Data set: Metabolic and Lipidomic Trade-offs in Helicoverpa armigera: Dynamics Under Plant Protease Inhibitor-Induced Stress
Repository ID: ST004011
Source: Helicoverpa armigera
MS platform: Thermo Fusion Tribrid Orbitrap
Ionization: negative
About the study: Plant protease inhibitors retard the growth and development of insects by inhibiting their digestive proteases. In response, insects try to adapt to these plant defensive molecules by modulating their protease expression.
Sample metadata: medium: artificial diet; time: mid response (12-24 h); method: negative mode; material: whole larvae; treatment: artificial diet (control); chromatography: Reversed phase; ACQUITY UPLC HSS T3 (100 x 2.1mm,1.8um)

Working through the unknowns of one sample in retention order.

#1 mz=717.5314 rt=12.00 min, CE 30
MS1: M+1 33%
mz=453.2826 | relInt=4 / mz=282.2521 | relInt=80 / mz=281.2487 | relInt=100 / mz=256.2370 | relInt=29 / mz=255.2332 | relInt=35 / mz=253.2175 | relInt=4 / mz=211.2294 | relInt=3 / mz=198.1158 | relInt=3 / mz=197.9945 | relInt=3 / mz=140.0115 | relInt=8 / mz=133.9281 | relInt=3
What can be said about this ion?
Likely the lipid PE 34:1 (C39H76NO8P, [M-H]-). The selected precursor is its M+1 isotope peak. (p = 0.78)

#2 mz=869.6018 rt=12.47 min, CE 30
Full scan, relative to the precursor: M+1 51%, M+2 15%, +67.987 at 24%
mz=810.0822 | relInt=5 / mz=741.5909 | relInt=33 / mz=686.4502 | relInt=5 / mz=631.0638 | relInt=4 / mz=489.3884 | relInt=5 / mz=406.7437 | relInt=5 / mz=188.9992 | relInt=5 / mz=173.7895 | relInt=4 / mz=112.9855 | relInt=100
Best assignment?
Ion formula probably C45H87N2NaO10P-. This ion alone may not settle the call. (p = 0.88).
Annotated peaks: m/z 112.9855 C2H2NaO4-

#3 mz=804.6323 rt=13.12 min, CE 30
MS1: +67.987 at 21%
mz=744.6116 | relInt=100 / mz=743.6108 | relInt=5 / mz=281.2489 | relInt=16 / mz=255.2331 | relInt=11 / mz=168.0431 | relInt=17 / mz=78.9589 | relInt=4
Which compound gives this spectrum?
The ion is C44H88N2O8P-. The selected precursor is its M+1 isotope peak.

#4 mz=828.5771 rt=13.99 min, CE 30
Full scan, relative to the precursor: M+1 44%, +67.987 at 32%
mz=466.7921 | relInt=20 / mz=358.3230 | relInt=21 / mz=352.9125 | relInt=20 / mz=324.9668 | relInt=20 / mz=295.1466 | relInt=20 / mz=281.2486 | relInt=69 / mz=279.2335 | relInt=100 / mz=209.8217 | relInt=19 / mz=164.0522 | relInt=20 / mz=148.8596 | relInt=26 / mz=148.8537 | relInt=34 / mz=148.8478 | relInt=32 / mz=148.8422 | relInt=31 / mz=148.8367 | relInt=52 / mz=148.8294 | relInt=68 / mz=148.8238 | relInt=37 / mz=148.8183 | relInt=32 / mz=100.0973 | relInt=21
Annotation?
Likely the lipid PC 36:3 (C44H82NO8P, [M+HCOO]-). Much of the strong signal is not assigned to this ion.

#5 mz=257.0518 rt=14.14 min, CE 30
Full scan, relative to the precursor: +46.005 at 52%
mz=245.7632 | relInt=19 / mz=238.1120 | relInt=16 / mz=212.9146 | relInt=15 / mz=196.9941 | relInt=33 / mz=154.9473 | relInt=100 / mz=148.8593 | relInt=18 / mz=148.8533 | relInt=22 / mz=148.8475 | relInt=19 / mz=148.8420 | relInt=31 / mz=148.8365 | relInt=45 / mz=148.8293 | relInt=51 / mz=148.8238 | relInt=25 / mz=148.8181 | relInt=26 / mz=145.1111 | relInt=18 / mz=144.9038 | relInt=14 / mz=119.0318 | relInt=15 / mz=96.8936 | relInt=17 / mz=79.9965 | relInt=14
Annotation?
Likely inorganic or metal-containing ion. (p = 0.80)

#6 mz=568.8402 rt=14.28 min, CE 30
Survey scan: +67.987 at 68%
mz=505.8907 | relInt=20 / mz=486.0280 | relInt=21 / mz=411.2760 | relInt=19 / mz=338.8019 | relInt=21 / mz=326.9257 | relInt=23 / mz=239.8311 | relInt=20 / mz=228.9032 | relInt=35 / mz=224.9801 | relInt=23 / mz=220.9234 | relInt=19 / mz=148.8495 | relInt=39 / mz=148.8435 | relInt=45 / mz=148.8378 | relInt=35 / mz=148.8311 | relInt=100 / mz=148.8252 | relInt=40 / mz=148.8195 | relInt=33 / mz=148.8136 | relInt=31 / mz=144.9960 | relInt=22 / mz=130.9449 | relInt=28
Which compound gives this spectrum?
Likely inorganic or metal-containing ion. (p = 0.65)

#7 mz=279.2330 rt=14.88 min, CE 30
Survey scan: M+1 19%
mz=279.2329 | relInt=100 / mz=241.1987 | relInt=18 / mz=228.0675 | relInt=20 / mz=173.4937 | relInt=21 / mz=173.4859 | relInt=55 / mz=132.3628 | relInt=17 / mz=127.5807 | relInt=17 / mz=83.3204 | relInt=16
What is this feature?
Ion formula probably C18H31O2-. This scan alone may not settle the call. Much of the strong signal is not assigned to this ion.

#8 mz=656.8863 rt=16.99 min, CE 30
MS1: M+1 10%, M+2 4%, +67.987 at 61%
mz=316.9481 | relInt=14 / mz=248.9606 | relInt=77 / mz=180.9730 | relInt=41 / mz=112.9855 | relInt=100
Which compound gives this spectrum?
Likely inorganic or metal-containing ion. (p = 0.80)
